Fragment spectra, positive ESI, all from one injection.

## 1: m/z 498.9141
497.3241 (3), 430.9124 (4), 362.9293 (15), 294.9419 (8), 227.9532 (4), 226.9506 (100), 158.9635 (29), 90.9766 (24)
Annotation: Reads as inorganic or metal-containing ion. Eluted at 10.1 min.

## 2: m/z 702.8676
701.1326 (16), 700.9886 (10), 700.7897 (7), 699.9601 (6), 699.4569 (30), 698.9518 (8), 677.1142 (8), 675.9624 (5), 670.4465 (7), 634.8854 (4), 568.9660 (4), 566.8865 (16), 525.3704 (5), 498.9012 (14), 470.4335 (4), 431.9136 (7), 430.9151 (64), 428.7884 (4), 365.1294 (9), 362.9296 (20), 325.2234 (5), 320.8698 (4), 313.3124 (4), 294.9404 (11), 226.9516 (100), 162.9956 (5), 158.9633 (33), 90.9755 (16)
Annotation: Likely salt cluster ion: C10H6O16F6Na9+. A better scan would help confirm this. Eluted at 10.1 min.

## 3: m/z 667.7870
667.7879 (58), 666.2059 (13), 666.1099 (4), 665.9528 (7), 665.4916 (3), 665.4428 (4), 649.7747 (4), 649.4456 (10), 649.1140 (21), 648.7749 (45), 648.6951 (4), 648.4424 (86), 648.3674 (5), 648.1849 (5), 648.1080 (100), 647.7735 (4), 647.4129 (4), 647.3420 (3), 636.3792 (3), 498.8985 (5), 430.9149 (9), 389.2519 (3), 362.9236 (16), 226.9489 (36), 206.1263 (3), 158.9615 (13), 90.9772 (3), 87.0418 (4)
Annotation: Reads as inorganic or metal-containing ion. A better scan would help confirm this. Eluted at 9.8 min.

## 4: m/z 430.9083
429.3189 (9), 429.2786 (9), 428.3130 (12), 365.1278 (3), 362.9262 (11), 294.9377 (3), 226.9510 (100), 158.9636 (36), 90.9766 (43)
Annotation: Reads as inorganic or metal-containing ion. Eluted at 9.7 min.

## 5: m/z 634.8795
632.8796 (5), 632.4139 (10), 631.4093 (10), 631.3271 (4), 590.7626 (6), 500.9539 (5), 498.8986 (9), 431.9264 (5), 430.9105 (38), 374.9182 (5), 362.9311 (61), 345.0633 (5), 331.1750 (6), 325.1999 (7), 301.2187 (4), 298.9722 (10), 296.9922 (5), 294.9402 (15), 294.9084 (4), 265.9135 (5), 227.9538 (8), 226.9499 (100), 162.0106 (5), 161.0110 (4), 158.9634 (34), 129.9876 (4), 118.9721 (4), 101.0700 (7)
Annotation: Reads as inorganic or metal-containing ion. Eluted at 10.1 min.

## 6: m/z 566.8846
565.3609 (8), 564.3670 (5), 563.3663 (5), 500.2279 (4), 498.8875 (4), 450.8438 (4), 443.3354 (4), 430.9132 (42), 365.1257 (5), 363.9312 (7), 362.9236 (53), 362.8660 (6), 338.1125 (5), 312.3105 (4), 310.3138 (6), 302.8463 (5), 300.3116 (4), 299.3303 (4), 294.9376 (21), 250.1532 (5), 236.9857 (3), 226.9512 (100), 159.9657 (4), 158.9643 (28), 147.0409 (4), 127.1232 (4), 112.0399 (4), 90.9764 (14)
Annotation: Reads as inorganic or metal-containing ion. Eluted at 9.9 min.

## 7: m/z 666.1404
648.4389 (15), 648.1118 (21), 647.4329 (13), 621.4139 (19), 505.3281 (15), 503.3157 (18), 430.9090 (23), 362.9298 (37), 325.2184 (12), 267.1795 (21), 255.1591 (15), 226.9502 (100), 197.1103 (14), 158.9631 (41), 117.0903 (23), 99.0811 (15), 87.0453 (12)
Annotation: Reads as inorganic or metal-containing ion. A better scan would help confirm this. Eluted at 9.9 min.

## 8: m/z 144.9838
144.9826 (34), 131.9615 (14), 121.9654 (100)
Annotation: Ion formula probably C5H2N2NaS+. This spectrum alone may not be enough to confirm it. Much of the strong signal is not assigned to this ion. Eluted at 10.2 min.

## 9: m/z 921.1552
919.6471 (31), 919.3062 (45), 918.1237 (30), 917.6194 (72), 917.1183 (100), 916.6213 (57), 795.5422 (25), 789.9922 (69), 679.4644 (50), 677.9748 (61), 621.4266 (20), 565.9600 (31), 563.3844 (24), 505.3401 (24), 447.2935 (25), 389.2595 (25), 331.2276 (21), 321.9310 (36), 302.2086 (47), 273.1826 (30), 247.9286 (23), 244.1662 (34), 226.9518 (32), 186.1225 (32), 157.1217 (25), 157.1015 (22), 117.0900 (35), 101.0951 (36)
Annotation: Low-mass fragments fit 157.1015 C12H13+. Eluted at 9.6 min.

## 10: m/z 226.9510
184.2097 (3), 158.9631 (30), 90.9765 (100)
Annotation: Likely salt cluster ion: C3HO4F3Na3+. Eluted at 9.6 min.

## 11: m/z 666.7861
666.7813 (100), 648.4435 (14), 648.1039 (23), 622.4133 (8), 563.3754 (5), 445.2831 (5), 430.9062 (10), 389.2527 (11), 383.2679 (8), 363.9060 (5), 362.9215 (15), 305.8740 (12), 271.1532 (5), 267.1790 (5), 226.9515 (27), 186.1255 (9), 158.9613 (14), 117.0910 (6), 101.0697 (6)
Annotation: Reads as inorganic or metal-containing ion. A better scan would help confirm this. Eluted at 9.9 min.

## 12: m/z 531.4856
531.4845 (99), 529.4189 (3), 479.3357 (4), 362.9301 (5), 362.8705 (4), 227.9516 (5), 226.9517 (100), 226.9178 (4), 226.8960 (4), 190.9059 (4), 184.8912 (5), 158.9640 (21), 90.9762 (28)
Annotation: Ion formula probably C32H64N2NaO2+. Another ion of the same compound would help confirm this. Much of the strong signal is not assigned to this ion. Eluted at 9.7 min.

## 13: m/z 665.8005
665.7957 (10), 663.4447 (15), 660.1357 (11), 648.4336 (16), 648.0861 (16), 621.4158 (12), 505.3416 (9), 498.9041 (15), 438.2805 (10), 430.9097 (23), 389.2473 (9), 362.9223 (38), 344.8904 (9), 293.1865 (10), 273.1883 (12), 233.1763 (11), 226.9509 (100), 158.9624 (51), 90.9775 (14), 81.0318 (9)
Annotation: Reads as inorganic or metal-containing ion. Eluted at 9.9 min.

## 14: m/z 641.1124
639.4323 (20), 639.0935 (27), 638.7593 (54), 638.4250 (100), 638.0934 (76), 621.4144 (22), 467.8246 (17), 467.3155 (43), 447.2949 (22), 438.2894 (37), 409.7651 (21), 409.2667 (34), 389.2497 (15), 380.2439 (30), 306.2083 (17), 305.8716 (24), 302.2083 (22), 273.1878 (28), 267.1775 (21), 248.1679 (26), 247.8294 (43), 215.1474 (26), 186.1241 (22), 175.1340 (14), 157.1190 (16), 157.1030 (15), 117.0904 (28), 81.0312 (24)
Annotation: Ion formula probably C30H25O16+. A better scan would help confirm this. Much of the strong signal is not assigned to this ion. Eluted at 9.7 min.

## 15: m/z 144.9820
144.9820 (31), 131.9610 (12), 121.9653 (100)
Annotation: Reads as inorganic or metal-containing ion. Eluted at 10.0 min.

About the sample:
Organism or sample type: Homo sapiens
Mass spectrometer: maXis
Material: feces
Project: Danone fermentation study
Accession: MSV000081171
